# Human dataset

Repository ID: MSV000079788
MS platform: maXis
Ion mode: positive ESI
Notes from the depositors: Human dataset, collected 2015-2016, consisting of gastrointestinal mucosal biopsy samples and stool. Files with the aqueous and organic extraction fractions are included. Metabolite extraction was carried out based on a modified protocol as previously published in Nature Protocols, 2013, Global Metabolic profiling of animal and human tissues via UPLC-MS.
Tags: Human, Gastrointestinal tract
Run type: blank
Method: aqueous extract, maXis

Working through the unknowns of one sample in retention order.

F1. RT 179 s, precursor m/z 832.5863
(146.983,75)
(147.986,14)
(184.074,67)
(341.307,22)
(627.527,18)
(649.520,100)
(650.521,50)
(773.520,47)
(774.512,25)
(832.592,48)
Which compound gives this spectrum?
Likely the lipid PC 40:7 (C48H82NO8P, [M+H]+).
Annotated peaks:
- 146.983 = C4H4O4P+
- 832.592 = precursor

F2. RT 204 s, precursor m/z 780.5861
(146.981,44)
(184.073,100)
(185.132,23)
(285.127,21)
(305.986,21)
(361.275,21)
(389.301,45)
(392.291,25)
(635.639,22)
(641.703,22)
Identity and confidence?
Ion formula probably C45H83NO7P+. Class: Glycerophospholipids.
Annotated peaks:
- 184.073 = C5H15NO4P+
- 185.132 = C14H17+
- 389.301 = C25H41O3+

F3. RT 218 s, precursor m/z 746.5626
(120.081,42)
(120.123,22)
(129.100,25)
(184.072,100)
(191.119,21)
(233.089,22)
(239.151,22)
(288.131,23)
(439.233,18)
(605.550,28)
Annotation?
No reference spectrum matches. No confident formula.

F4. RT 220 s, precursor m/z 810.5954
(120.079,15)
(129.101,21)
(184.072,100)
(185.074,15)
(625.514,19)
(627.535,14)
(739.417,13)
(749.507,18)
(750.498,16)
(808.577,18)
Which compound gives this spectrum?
Likely the lipid PC 38:4 (C46H84NO8P, [M+H]+).

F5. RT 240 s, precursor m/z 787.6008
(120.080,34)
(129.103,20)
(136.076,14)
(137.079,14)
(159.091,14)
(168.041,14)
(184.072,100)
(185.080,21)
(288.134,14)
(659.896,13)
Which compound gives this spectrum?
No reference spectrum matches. No confident formula. Fragments with one fitting formula: 136.076 C8H10NO+.

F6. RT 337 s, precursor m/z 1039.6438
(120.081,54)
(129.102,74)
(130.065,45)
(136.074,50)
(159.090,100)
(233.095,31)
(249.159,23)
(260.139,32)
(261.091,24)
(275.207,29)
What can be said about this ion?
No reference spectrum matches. No confident formula. Fragments with one fitting formula: 130.065 C9H8N+. Possible markers: 130.065 (indole methylene).

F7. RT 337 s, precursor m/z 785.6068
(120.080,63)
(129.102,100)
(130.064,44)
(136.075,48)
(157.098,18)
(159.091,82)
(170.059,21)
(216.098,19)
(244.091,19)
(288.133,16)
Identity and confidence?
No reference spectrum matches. No confident formula. Fragments with one fitting formula: 130.064 C9H8N+. Possible markers: 130.064 (indole methylene).

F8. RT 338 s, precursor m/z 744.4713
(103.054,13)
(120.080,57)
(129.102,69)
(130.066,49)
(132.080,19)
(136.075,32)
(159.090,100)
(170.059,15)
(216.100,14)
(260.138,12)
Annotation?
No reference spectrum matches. No confident formula. Fragments with one fitting formula: 132.080 C9H10N+, 130.066 C9H8N+. Possible markers: 130.066 (indole methylene).
